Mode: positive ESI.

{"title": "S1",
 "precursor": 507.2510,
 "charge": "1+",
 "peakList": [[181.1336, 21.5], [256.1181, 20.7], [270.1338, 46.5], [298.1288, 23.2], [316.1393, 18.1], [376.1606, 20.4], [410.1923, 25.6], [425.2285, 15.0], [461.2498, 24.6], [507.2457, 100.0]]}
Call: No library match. No formula scored well. Retention time: 1.8 min.

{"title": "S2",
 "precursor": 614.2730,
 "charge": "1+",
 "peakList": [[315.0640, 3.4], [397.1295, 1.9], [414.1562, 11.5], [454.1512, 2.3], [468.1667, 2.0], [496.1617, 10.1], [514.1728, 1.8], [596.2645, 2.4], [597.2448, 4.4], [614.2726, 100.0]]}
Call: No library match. Formula candidates: C31H40N3O10+ 0.17. Neutral losses: H2O to 596.2645. Retention time: 1.8 min.

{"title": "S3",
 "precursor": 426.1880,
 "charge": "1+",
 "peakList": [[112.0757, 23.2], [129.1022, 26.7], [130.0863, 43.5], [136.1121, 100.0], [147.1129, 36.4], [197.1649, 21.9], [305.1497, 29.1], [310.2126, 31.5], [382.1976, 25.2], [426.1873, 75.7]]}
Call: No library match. Formula candidates: C19H28N3O8+ 0.15. Neutral losses: CO2 to 382.1976. Fragments with one fitting formula: 147.1129 C6H15N2O2+, 136.1121 C9H14N+, 130.0863 C6H12NO2+, 129.1022 C6H13N2O+, 112.0757 C6H10NO+. Retention time: 1.9 min.

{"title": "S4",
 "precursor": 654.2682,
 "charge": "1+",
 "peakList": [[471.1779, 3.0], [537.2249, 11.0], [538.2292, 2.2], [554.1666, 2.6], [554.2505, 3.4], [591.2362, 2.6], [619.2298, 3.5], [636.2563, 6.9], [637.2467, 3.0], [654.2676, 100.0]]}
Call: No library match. No formula scored well. Neutral losses: H2O to 636.2563, H2O + NH3 to 619.2298. Retention time: 2.0 min.

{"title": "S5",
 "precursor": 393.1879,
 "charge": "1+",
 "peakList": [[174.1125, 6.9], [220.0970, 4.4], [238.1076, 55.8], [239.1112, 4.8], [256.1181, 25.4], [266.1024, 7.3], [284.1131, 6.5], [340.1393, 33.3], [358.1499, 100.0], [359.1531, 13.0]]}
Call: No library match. No formula scored well. Neutral losses: H2O + NH3 to 358.1499. Fragments with one fitting formula: 174.1125 C8H16NO3+. Retention time: 2.0 min.

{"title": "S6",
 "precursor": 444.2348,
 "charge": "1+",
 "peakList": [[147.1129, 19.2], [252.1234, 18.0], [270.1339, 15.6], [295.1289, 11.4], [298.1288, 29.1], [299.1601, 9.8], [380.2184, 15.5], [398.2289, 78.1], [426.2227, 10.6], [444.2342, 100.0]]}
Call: Likely formula C20H33N3O8 ([M+H]+, ion C20H34N3O8+). Likely class: Carboxylic acids and derivatives. Confidence 0.88. Retention time: 2.0 min.
Fragment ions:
  m/z 147.1129 C6H15N2O2+
  m/z 252.1234 C13H18NO4+
  m/z 270.1339 C13H20NO5+
  m/z 295.1289 C14H19N2O5+
  m/z 298.1288 C14H20NO6+
  m/z 299.1601 C14H23N2O5+
  m/z 380.2184 C19H30N3O5+
  m/z 398.2289 C19H32N3O6+
  m/z 426.2227 C20H32N3O7+
  m/z 444.2342 precursor

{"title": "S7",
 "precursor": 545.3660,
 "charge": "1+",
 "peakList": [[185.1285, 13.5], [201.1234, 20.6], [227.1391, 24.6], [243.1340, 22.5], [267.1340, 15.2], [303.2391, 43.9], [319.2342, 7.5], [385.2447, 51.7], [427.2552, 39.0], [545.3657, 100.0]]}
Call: [M+H]+ of C25H48N6O7; a weak lead is CC(=O)N(O)CCCCCNC(=O)CCC(=O)NCCCCCNC(=O)CCC(=O)N(O)CCCCCN or something close to it. Likely class: Fatty Acyls. Confidence 0.52. Retention time: 2.1 min.
Fragment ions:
  m/z 185.1285 C9H17N2O2+
  m/z 201.1234 C9H17N2O3+
  m/z 227.1391 C11H19N2O3+
  m/z 243.1340 C11H19N2O4+
  m/z 267.1340 C13H19N2O4+
  m/z 303.2391 C14H31N4O3+
  m/z 319.2342 C14H31N4O4+
  m/z 385.2447 C18H33N4O5+
  m/z 427.2552 C20H35N4O6+
  m/z 545.3657 precursor
Candidates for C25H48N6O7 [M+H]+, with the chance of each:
  0.28 CC(=O)N(O)CCCCCNC(=O)CCC(=O)NCCCCCNC(=O)CCC(=O)N(O)CCCCCN
  0.12 CC(=O)N(O)CCCCCNC(=O)CCC(=O)N(O)CCCCCNC(=O)CCC(=O)NCCCCCN
  0.60 none of these

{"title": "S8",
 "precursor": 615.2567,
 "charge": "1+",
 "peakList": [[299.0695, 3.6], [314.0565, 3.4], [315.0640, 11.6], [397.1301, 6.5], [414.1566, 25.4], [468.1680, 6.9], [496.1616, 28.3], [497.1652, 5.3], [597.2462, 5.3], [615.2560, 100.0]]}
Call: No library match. No formula scored well. Neutral losses: H2O to 597.2462. Retention time: 2.1 min.

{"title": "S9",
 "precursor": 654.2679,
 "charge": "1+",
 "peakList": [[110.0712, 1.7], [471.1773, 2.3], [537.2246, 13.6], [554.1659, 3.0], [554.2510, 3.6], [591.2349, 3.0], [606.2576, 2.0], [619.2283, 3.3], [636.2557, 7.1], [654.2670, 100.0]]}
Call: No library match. Formula candidates: C34H36N7O7+ 0.08. Fragments with one fitting formula: 110.0712 C5H8N3+. Retention time: 2.2 min.

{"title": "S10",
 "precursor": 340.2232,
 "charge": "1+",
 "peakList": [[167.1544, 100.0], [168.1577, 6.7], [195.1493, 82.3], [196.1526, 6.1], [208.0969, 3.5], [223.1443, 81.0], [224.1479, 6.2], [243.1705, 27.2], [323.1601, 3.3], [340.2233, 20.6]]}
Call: Best ion formula, uncertain: C17H30N3O4+. Confidence 0.78. Retention time: 2.2 min.
Fragment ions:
  m/z 167.1544 C10H19N2+
  m/z 195.1493 C11H19N2O+
  m/z 223.1443 C12H19N2O2+
  m/z 243.1705 C12H23N2O3+
  m/z 340.2233 precursor

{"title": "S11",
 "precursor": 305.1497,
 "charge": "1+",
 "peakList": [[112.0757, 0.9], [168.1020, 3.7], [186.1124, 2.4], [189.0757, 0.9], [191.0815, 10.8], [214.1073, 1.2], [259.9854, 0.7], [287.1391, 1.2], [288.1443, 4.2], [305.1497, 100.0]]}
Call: Best ion formula, uncertain: C16H21N2O4+. Confidence 0.84. Retention time: 2.2 min.
Fragment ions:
  m/z 112.0757 C6H10NO+
  m/z 168.1020 C9H14NO2+
  m/z 186.1124 C9H16NO3+
  m/z 191.0815 C10H11N2O2+
  m/z 214.1073 C10H16NO4+
  m/z 287.1391 C16H19N2O3+
  m/z 305.1497 precursor

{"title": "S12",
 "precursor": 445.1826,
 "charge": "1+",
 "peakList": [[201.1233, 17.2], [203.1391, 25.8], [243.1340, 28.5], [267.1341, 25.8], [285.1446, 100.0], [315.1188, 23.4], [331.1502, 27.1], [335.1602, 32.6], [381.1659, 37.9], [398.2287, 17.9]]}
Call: Likely formula C19H28N2O10 ([M+H]+, ion C19H29N2O10+). Confidence 0.89. Retention time: 2.3 min.
Fragment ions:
  m/z 201.1233 C9H17N2O3+
  m/z 203.1391 C9H19N2O3+
  m/z 243.1340 C11H19N2O4+
  m/z 267.1341 C13H19N2O4+
  m/z 285.1446 C13H21N2O5+
  m/z 315.1188 C13H19N2O7+
  m/z 331.1502 C14H23N2O7+
  m/z 335.1602 C17H23N2O5+
  m/z 381.1659 C18H25N2O7+

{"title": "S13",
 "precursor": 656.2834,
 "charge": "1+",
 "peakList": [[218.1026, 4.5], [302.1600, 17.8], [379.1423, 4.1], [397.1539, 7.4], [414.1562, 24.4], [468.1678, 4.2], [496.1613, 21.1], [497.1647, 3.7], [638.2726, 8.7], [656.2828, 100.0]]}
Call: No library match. No formula scored well. Neutral losses: H2O to 638.2726. Retention time: 2.3 min.

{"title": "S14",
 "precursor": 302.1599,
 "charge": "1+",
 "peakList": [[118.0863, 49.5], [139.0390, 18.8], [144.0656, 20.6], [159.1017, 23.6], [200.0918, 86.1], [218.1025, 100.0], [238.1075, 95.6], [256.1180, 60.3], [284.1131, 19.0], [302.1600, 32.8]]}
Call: Best ion formula, uncertain: C14H24NO6+. This scan alone may not settle the call. Confidence 0.72. Retention time: 2.3 min.
Fragment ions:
  m/z 118.0863 C5H12NO2+
  m/z 139.0390 C7H7O3+
  m/z 144.0656 C6H10NO3+
  m/z 159.1017 C8H15O3+
  m/z 200.0918 C9H14NO4+
  m/z 218.1025 C9H16NO5+
  m/z 238.1075 C12H16NO4+
  m/z 256.1180 C12H18NO5+
  m/z 302.1600 precursor

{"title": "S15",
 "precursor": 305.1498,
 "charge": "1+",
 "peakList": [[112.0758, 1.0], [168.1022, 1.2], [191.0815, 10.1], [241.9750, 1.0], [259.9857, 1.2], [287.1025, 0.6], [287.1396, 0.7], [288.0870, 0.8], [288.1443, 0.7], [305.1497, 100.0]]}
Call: Likely formula C16H20N2O4 ([M+H]+, ion C16H21N2O4+). This scan alone may not settle the call. Confidence 0.79. Retention time: 2.3 min.
Fragment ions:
  m/z 112.0758 C6H10NO+
  m/z 168.1022 C9H14NO2+
  m/z 191.0815 C10H11N2O2+
  m/z 287.1396 C16H19N2O3+
  m/z 305.1497 precursor

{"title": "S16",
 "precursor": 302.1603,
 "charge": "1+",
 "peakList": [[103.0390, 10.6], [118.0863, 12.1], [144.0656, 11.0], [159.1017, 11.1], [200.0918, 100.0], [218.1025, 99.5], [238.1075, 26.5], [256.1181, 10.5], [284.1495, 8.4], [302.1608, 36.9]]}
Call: Best ion formula, uncertain: C14H24NO6+. This scan alone may not settle the call. Confidence 0.79. Retention time: 2.4 min.
Fragment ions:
  m/z 103.0390 C4H7O3+
  m/z 118.0863 C5H12NO2+
  m/z 144.0656 C6H10NO3+
  m/z 159.1017 C8H15O3+
  m/z 200.0918 C9H14NO4+
  m/z 218.1025 C9H16NO5+
  m/z 238.1075 C12H16NO4+
  m/z 256.1181 C12H18NO5+
  m/z 284.1495 C14H22NO5+
  m/z 302.1608 precursor

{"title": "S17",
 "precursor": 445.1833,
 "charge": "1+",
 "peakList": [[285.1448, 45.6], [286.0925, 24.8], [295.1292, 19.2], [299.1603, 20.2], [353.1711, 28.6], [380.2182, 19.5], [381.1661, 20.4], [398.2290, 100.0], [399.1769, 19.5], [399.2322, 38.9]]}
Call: Best ion formula, uncertain: C19H29N2O10+. Confidence 0.75. Retention time: 2.4 min.
Fragment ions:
  m/z 285.1448 C13H21N2O5+
  m/z 286.0925 C12H16NO7+
  m/z 295.1292 C14H19N2O5+
  m/z 299.1603 C14H23N2O5+
  m/z 353.1711 C17H25N2O6+
  m/z 381.1661 C18H25N2O7+
  m/z 399.1769 C18H27N2O8+

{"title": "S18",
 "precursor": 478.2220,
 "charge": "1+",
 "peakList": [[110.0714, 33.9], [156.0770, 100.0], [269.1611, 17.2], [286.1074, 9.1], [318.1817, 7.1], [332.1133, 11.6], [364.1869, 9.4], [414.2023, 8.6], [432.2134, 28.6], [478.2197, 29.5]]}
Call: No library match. No formula scored well. Fragments with one fitting formula: 156.0770 C6H10N3O2+, 110.0714 C5H8N3+. Often a marker: 110.0714 (histidine immonium); isomers are possible. Retention time: 2.5 min.

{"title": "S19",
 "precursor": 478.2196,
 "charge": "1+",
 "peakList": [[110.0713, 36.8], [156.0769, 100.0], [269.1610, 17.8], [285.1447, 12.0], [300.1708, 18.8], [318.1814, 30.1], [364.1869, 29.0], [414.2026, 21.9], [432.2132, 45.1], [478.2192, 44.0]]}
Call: Likely formula C23H31N3O8 ([M+H]+, ion C23H32N3O8+). This scan alone may not settle the call. Confidence 0.75. Retention time: 2.5 min.
Fragment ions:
  m/z 110.0713 C5H8N3+
  m/z 156.0769 C6H10N3O2+
  m/z 285.1447 C13H21N2O5+
  m/z 300.1708 C17H22N3O2+
  m/z 318.1814 C17H24N3O3+
  m/z 364.1869 C18H26N3O5+
  m/z 414.2026 C22H28N3O5+
  m/z 432.2132 C22H30N3O6+
  m/z 478.2192 precursor

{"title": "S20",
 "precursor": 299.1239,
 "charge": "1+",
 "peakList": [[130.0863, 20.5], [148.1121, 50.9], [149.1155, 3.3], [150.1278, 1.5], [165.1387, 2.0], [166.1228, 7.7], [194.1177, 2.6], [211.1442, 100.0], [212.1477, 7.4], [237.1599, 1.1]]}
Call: Best ion formula, uncertain: C13H19N2O6+. Another ion of the same compound would help confirm this. Confidence 0.67. Retention time: 2.5 min.
Fragment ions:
  m/z 130.0863 C6H12NO2+
  m/z 148.1121 C10H14N+
  m/z 166.1228 C10H16NO+
  m/z 211.1442 C11H19N2O2+

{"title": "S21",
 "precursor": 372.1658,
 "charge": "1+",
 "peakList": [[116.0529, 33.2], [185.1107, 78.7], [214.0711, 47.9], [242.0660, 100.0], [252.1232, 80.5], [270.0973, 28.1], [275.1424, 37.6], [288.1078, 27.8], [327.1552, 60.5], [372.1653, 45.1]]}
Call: Likely formula C17H25NO8 ([M+H]+, ion C17H26NO8+). This scan alone may not settle the call. Confidence 0.88. Retention time: 2.6 min.
Fragment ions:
  m/z 214.0711 C9H12NO5+
  m/z 242.0660 C10H12NO6+
  m/z 252.1232 C13H18NO4+
  m/z 270.0973 C12H16NO6+
  m/z 288.1078 C12H18NO7+
  m/z 372.1653 precursor

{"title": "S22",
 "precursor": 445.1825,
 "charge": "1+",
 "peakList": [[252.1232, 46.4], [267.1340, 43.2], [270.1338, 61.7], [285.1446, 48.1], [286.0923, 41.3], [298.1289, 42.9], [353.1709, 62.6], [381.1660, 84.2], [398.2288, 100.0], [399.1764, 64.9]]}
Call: Best ion formula, uncertain: C19H29N2O10+. Confidence 0.75. Retention time: 2.6 min.
Fragment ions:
  m/z 252.1232 C13H18NO4+
  m/z 267.1340 C13H19N2O4+
  m/z 270.1338 C13H20NO5+
  m/z 285.1446 C13H21N2O5+
  m/z 286.0923 C12H16NO7+
  m/z 298.1289 C14H20NO6+
  m/z 353.1709 C17H25N2O6+
  m/z 381.1660 C18H25N2O7+
  m/z 399.1764 C18H27N2O8+

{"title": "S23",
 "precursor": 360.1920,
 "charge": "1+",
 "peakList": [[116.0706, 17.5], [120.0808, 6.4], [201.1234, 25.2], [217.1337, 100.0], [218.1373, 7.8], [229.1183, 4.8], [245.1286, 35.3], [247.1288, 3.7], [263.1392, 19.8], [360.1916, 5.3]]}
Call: [M+H]+ of C19H25N3O4; probably Pro-Phe-Pro, O=C(NC(Cc1ccccc1)C(=O)N1CCCC1C(=O)O)C1CCCN1 or a near isomer. Likely class: Polypeptides. Confidence 0.72. Retention time: 2.6 min.
Fragment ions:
  m/z 116.0706 C5H10NO2+
  m/z 120.0808 C8H10N+
  m/z 201.1234 C9H17N2O3+
  m/z 217.1337 C13H17N2O+
  m/z 229.1183 C10H17N2O4+
  m/z 245.1286 C14H17N2O2+
  m/z 263.1392 C14H19N2O3+
  m/z 360.1916 precursor
Candidates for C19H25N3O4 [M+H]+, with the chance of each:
  0.72 Pro-Phe-Pro, O=C(NC(Cc1ccccc1)C(=O)N1CCCC1C(=O)O)C1CCCN1
  0.08 Phe-Pro-Pro, NC(Cc1ccccc1)C(=O)N1CCCC1C(=O)N1CCCC1C(=O)O
  0.20 none of these

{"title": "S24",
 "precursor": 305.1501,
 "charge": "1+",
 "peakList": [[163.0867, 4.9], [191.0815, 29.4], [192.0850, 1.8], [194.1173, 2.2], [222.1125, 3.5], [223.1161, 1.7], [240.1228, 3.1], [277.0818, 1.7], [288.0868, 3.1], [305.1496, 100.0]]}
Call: Likely formula C16H20N2O4 ([M+H]+, ion C16H21N2O4+). This scan alone may not settle the call. Confidence 0.78. Retention time: 2.6 min.
Fragment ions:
  m/z 163.0867 C9H11N2O+
  m/z 191.0815 C10H11N2O2+
  m/z 194.1173 C11H16NO2+
  m/z 222.1125 C12H16NO3+
  m/z 240.1228 C12H18NO4+
  m/z 305.1496 precursor

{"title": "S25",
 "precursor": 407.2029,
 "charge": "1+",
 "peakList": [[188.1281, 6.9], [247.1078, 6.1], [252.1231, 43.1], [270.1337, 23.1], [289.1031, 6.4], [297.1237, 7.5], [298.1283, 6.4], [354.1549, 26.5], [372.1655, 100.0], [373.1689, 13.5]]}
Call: Best ion formula, uncertain: C17H31N2O9+. Another ion of the same compound would help confirm this. Confidence 0.88. Retention time: 2.6 min.
Fragment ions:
  m/z 188.1281 C9H18NO3+
  m/z 270.1337 C13H20NO5+
  m/z 289.1031 C11H17N2O7+
  m/z 298.1283 C14H20NO6+
  m/z 354.1549 C17H24NO7+
  m/z 372.1655 C17H26NO8+

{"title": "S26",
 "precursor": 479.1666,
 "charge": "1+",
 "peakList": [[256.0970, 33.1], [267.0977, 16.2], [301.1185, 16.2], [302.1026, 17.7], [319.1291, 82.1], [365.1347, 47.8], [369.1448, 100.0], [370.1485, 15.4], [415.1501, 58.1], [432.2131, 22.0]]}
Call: Likely formula C22H26N2O10 ([M+H]+, ion C22H27N2O10+). This scan alone may not settle the call. Confidence 0.81. Retention time: 2.6 min.
Fragment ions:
  m/z 256.0970 C15H14NO3+
  m/z 267.0977 C12H15N2O5+
  m/z 301.1185 C16H17N2O4+
  m/z 302.1026 C16H16NO5+
  m/z 319.1291 C16H19N2O5+
  m/z 365.1347 C17H21N2O7+
  m/z 369.1448 C20H21N2O5+
  m/z 415.1501 C21H23N2O7+

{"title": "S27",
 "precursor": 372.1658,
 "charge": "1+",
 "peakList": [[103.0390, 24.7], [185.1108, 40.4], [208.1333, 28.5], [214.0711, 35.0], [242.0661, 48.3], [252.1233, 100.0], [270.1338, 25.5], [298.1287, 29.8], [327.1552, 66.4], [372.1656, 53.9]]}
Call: Likely formula C17H25NO8 ([M+H]+, ion C17H26NO8+). This scan alone may not settle the call. Confidence 0.88. Retention time: 2.7 min.
Fragment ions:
  m/z 103.0390 C4H7O3+
  m/z 208.1333 C12H18NO2+
  m/z 214.0711 C9H12NO5+
  m/z 242.0661 C10H12NO6+
  m/z 252.1233 C13H18NO4+
  m/z 270.1338 C13H20NO5+
  m/z 298.1287 C14H20NO6+
  m/z 372.1656 precursor

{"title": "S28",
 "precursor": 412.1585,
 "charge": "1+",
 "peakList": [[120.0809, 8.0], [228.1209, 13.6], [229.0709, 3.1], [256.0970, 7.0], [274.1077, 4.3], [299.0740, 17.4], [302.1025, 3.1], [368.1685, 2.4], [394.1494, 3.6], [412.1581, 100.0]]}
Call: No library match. Formula candidates: C17H27NNaO9+ 0.81. Top candidate: [M+Na]+ of C17H27NO9. Assuming C17H27NNaO9+: fragment formulas: 368.1685 C16H27NNaO7+, 302.1025 C16H16NO5+, 299.0740 C11H16NaO8+, 274.1077 C15H16NO4+, 256.0970 C15H14NO3+, 229.0709 C10H13O6+, 228.1209 C9H19NNaO4+, 120.0809 C8H10N+. Neutral losses: CO2 to 368.1685. Retention time: 2.7 min.

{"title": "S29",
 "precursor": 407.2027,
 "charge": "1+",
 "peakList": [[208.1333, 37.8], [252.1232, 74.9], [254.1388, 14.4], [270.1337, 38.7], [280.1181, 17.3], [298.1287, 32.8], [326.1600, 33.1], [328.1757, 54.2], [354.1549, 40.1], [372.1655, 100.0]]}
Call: Best ion formula, uncertain: C17H31N2O9+. Another ion of the same compound would help confirm this. Confidence 0.83. Retention time: 2.7 min.
Fragment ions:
  m/z 208.1333 C12H18NO2+
  m/z 254.1388 C13H20NO4+
  m/z 270.1337 C13H20NO5+
  m/z 280.1181 C14H18NO5+
  m/z 298.1287 C14H20NO6+
  m/z 326.1600 C16H24NO6+
  m/z 328.1757 C16H26NO6+
  m/z 354.1549 C17H24NO7+
  m/z 372.1655 C17H26NO8+

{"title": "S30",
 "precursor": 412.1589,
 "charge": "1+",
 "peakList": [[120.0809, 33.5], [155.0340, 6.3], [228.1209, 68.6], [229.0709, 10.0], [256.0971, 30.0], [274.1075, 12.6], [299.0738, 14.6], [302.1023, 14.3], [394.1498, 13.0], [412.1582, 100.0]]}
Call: Best ion formula, uncertain: C19H26NO9+. Another ion of the same compound would help confirm this. Retention time: 2.8 min.

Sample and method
Organism or sample type: Actinobacteria bacterium OV320
Instrument: Q Exactive
Preparation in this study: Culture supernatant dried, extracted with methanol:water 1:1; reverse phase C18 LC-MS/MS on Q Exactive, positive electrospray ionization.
Strain: Actinobacteria bacterium OV320
Medium: R2A
Method: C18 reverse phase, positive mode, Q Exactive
Extract: methanol-water (1:1)
Material: culture supernatant
Data set: Populus trees 153 microbial isolates
Keywords: Populus tree, Plant-microbiome
